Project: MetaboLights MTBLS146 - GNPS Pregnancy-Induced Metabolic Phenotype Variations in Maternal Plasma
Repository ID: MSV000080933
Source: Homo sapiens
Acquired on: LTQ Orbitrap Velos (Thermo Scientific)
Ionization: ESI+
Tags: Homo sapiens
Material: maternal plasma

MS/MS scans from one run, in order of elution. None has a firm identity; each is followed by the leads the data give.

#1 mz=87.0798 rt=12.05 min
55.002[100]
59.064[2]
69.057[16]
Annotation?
Best ion formula, uncertain: C5H11O+. This scan alone may not settle the call. Some main peaks are unassigned, so the spectrum may be mixed.

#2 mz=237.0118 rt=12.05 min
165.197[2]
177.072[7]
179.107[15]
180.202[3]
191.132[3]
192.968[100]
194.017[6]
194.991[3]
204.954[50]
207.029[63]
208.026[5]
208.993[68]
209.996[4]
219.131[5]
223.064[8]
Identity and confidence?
Likely inorganic or metal-containing ion. This scan alone may not settle the call.

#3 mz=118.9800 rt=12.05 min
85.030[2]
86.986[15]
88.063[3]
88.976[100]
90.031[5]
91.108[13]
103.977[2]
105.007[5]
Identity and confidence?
Likely inorganic or metal-containing ion. This scan alone may not settle the call.

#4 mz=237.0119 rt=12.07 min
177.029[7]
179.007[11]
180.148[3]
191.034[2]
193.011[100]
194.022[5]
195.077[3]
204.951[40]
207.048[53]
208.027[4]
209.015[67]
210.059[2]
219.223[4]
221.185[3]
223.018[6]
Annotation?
Likely inorganic or metal-containing ion. This scan alone may not settle the call.

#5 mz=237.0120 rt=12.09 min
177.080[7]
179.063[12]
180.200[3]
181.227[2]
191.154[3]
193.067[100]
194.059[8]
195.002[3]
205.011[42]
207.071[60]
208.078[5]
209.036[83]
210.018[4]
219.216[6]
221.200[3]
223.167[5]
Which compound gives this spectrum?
Likely inorganic or metal-containing ion. This scan alone may not settle the call.

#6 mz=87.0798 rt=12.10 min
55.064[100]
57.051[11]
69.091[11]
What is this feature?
Best ion formula, uncertain: C5H11O+. This scan alone may not settle the call. Some main peaks are unassigned, so the spectrum may be mixed.

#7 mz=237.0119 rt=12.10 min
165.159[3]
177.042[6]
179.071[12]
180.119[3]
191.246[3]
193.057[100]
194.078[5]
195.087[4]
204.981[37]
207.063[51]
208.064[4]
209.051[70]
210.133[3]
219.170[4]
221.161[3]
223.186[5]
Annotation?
Likely inorganic or metal-containing ion. This scan alone may not settle the call.

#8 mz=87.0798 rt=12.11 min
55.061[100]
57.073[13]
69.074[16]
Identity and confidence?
Best ion formula, uncertain: C5H11O+. This scan alone may not settle the call. Some main peaks are unassigned, so the spectrum may be mixed.

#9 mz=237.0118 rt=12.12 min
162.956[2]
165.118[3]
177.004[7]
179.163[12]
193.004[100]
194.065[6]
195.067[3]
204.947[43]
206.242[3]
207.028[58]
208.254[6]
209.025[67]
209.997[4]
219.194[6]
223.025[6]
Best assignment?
Likely inorganic or metal-containing ion. This scan alone may not settle the call.

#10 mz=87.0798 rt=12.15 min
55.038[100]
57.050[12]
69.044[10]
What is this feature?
Best ion formula, uncertain: C5H11O+. This scan alone may not settle the call. Some main peaks are unassigned, so the spectrum may be mixed.

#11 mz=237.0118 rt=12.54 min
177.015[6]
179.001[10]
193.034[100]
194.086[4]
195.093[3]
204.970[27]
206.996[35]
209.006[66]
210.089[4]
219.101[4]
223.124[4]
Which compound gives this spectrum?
Likely inorganic or metal-containing ion. This scan alone may not settle the call.

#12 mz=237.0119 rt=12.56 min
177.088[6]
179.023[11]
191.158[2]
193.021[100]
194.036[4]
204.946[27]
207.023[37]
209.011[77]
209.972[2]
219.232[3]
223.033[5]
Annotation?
Likely inorganic or metal-containing ion. This scan alone may not settle the call.

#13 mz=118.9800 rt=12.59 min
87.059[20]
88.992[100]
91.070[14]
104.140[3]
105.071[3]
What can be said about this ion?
Likely inorganic or metal-containing ion. This scan alone may not settle the call.

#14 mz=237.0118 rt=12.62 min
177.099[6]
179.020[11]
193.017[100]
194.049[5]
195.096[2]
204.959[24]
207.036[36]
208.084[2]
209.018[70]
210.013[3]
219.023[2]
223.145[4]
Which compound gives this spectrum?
Likely inorganic or metal-containing ion. This scan alone may not settle the call.

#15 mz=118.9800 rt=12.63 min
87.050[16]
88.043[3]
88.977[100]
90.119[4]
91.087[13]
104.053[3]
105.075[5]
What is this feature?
Likely inorganic or metal-containing ion. This scan alone may not settle the call.

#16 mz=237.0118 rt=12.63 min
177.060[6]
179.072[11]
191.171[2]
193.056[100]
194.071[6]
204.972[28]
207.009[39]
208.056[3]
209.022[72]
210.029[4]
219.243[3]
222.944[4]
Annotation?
Likely inorganic or metal-containing ion. This scan alone may not settle the call.

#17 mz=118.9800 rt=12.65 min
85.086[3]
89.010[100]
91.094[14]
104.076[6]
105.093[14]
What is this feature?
Likely inorganic or metal-containing ion. This scan alone may not settle the call.

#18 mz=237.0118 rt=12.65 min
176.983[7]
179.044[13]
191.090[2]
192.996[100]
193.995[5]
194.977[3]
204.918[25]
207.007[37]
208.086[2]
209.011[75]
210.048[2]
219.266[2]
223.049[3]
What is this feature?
Likely inorganic or metal-containing ion. This scan alone may not settle the call.

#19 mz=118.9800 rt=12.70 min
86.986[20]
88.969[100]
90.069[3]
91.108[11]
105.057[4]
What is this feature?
Likely inorganic or metal-containing ion. This scan alone may not settle the call.
